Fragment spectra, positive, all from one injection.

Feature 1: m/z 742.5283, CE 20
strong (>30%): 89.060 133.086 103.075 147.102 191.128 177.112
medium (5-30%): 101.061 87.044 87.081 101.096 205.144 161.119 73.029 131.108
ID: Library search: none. No formula scored well. By mass alone: 131.108 C7H15O2+, 101.061 C5H9O2+, 89.060 C4H9O2+, 87.044 C4H7O2+, 73.029 C3H5O2+. Often a marker: 89.060 (polyethylene glycol unit); isomers are possible. The spectrum may be mixed. tR 197 s.

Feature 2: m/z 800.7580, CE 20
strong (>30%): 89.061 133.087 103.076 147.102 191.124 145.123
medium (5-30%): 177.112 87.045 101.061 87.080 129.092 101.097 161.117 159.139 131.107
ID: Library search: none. No formula scored well. By mass alone: 159.139 C9H19O2+, 101.061 C5H9O2+, 89.061 C4H9O2+, 87.045 C4H7O2+. Often a marker: 89.061 (polyethylene glycol unit); isomers are possible. The spectrum may be mixed. tR 206 s.

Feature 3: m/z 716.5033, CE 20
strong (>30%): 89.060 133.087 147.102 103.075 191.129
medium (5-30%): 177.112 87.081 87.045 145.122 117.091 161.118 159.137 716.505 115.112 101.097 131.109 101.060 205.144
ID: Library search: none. No formula scored well. By mass alone: 89.060 C4H9O2+, 87.045 C4H7O2+. Often a marker: 89.060 (polyethylene glycol unit); isomers are possible. The spectrum may be mixed. tR 198 s.

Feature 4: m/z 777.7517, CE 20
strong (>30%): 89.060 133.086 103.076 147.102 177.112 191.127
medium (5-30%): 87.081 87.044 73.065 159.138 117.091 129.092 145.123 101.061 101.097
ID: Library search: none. No formula scored well. By mass alone: 101.061 C5H9O2+, 89.060 C4H9O2+, 87.044 C4H7O2+. Often a marker: 89.060 (polyethylene glycol unit); isomers are possible. The spectrum may be mixed. tR 204 s.

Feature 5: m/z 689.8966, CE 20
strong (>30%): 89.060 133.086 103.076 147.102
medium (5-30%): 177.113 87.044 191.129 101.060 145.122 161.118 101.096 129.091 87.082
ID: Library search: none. No formula scored well. By mass alone: 103.076 C5H11O2+, 89.060 C4H9O2+, 87.082 C5H11O+, 87.044 C4H7O2+. Often a marker: 89.060 (polyethylene glycol unit); isomers are possible. The spectrum may be mixed. tR 192 s.

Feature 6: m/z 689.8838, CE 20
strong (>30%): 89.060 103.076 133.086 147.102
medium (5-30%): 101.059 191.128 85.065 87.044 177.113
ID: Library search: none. No formula scored well. By mass alone: 103.076 C5H11O2+, 89.060 C4H9O2+, 87.044 C4H7O2+. Often a marker: 89.060 (polyethylene glycol unit); isomers are possible. The spectrum may be mixed. tR 196 s.

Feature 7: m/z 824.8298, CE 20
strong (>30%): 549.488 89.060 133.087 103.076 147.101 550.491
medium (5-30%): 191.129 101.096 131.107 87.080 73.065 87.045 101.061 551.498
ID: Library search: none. No formula scored well. By mass alone: 133.087 C6H13O3+, 101.061 C5H9O2+, 89.060 C4H9O2+, 87.045 C4H7O2+. Often a marker: 133.087 (polyethylene glycol unit), 89.060 (polyethylene glycol unit); isomers are possible. The spectrum may be mixed. tR 194 s.

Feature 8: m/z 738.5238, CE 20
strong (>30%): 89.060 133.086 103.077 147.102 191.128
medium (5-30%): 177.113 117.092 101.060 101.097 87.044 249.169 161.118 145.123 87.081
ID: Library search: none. Candidate ion formulas, none certain: C38H77NO10P+, score 0.14. By mass alone: 145.123 C8H17O2+, 117.092 C6H13O2+, 103.077 C5H11O2+, 89.060 C4H9O2+, 87.044 C4H7O2+. Often a marker: 89.060 (polyethylene glycol unit); isomers are possible. The spectrum may be mixed. tR 192 s.

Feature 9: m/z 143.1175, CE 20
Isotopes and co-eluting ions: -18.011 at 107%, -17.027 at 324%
strong (>30%): 126.092 [C7H12NO+] 98.061 [C5H8NO+]
ID: The ion is C7H15N2O+. (p = 1.00). tR 203 s.

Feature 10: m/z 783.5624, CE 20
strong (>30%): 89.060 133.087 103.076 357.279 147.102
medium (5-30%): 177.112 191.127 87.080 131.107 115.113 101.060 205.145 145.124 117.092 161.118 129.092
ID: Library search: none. No formula scored well. By mass alone: 161.118 C8H17O3+, 145.124 C8H17O2+, 129.092 C7H13O2+, 117.092 C6H13O2+, 89.060 C4H9O2+. Often a marker: 89.060 (polyethylene glycol unit); isomers are possible. The spectrum may be mixed. tR 195 s.

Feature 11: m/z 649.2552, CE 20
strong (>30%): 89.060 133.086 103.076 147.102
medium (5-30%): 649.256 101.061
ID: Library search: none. Candidate ion formulas, none certain: C25H45O19+, score 0.31. By mass alone: 101.061 C5H9O2+, 89.060 C4H9O2+. Often a marker: 89.060 (polyethylene glycol unit); isomers are possible. The spectrum may be mixed. tR 191 s.

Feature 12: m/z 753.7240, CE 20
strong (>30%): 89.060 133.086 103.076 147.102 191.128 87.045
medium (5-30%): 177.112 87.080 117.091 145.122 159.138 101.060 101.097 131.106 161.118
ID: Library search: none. No formula scored well. By mass alone: 103.076 C5H11O2+, 89.060 C4H9O2+, 87.045 C4H7O2+. Often a marker: 89.060 (polyethylene glycol unit); isomers are possible. The spectrum may be mixed. tR 194 s.

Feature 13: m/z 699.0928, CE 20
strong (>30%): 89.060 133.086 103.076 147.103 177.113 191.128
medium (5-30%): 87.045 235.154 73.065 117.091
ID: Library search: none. Candidate ion formulas, none certain: C33H24NaO16+, score 0.21. By mass alone: 147.103 C7H15O3+, 89.060 C4H9O2+, 87.045 C4H7O2+. Often a marker: 89.060 (polyethylene glycol unit); isomers are possible. The spectrum may be mixed. tR 204 s.

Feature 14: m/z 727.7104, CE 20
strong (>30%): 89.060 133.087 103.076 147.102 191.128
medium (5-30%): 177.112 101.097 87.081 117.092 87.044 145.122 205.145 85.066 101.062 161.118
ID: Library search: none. No formula scored well. By mass alone: 161.118 C8H17O3+, 89.060 C4H9O2+, 87.044 C4H7O2+. Often a marker: 89.060 (polyethylene glycol unit); isomers are possible. The spectrum may be mixed. tR 204 s.

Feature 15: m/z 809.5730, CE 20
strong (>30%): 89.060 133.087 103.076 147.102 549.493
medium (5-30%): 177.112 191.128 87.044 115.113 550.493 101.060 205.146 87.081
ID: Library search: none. No formula scored well. By mass alone: 115.113 C7H15O+, 89.060 C4H9O2+, 87.044 C4H7O2+. Often a marker: 89.060 (polyethylene glycol unit); isomers are possible. The spectrum may be mixed. tR 198 s.

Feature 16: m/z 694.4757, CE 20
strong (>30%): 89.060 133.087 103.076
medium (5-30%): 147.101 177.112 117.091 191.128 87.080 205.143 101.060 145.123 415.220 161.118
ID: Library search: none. No formula scored well. By mass alone: 133.087 C6H13O3+, 89.060 C4H9O2+. Often a marker: 133.087 (polyethylene glycol unit), 89.060 (polyethylene glycol unit); isomers are possible. The spectrum may be mixed. tR 197 s.

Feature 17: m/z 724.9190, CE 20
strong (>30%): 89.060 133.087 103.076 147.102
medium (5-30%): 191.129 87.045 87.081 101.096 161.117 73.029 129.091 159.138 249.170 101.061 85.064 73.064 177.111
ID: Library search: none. No formula scored well. By mass alone: 101.061 C5H9O2+, 89.060 C4H9O2+, 87.081 C5H11O+, 87.045 C4H7O2+, 73.029 C3H5O2+. Often a marker: 89.060 (polyethylene glycol unit); isomers are possible. The spectrum may be mixed. tR 204 s.

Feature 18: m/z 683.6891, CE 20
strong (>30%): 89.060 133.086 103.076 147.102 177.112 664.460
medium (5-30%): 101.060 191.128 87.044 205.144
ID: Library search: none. No formula scored well. By mass alone: 103.076 C5H11O2+, 89.060 C4H9O2+, 87.044 C4H7O2+. Often a marker: 89.060 (polyethylene glycol unit); isomers are possible. The spectrum may be mixed. tR 192 s.

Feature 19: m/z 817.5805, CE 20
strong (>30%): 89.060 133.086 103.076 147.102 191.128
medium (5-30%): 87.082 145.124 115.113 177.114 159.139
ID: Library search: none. No formula scored well. By mass alone: 145.124 C8H17O2+, 103.076 C5H11O2+, 89.060 C4H9O2+, 87.082 C5H11O+. Often a marker: 89.060 (polyethylene glycol unit); isomers are possible. The spectrum may be mixed. tR 194 s.

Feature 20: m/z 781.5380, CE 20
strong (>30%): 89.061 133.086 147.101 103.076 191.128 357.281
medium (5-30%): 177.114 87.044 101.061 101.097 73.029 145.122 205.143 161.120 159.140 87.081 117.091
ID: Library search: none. No formula scored well. By mass alone: 101.061 C5H9O2+, 89.061 C4H9O2+, 87.044 C4H7O2+, 73.029 C3H5O2+. Often a marker: 89.061 (polyethylene glycol unit); isomers are possible. The spectrum may be mixed. tR 197 s.

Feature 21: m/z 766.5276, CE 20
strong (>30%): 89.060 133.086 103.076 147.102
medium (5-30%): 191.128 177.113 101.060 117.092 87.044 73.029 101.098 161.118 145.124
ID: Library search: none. No formula scored well. By mass alone: 145.124 C8H17O2+, 117.092 C6H13O2+, 103.076 C5H11O2+, 101.098 C6H13O+, 89.060 C4H9O2+, 87.044 C4H7O2+, 73.029 C3H5O2+. Often a marker: 89.060 (polyethylene glycol unit); isomers are possible. The spectrum may be mixed. tR 201 s.

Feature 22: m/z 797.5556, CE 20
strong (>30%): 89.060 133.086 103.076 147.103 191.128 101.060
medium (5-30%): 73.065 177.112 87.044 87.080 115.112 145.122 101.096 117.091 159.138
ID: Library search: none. No formula scored well. By mass alone: 147.103 C7H15O3+, 89.060 C4H9O2+, 87.044 C4H7O2+. Often a marker: 89.060 (polyethylene glycol unit); isomers are possible. The spectrum may be mixed. tR 201 s.

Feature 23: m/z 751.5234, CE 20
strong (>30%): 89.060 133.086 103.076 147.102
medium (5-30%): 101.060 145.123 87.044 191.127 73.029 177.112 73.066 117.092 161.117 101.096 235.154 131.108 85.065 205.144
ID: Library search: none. Candidate ion formulas, none certain: C39H75O13+, score 0.12. By mass alone: 131.108 C7H15O2+, 89.060 C4H9O2+, 87.044 C4H7O2+, 73.066 C4H9O+, 73.029 C3H5O2+. Often a marker: 89.060 (polyethylene glycol unit); isomers are possible. The spectrum may be mixed. tR 205 s.

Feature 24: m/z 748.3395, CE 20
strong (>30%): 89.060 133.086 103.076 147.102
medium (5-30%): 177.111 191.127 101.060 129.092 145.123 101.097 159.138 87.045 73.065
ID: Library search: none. No formula scored well. By mass alone: 101.097 C6H13O+, 89.060 C4H9O2+, 87.045 C4H7O2+. Often a marker: 89.060 (polyethylene glycol unit); isomers are possible. The spectrum may be mixed. tR 193 s.

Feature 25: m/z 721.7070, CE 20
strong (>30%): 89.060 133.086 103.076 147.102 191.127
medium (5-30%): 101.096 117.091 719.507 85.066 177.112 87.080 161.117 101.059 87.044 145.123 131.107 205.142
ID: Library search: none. No formula scored well. By mass alone: 145.123 C8H17O2+, 89.060 C4H9O2+, 87.044 C4H7O2+, 85.066 C5H9O+. Often a marker: 89.060 (polyethylene glycol unit); isomers are possible. The spectrum may be mixed. tR 195 s.

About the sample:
Organism: Homo sapiens
Instrument: Bruker Impact II QqTOF
Material: serum
Clinical group: decompensated NAFLD-related cirrhosis
Method: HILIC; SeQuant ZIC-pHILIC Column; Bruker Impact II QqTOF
Sample metadata: chromatography: HILIC; SeQuant ZIC-pHILIC Column
Title: Cirrhosis-related metabolomics study
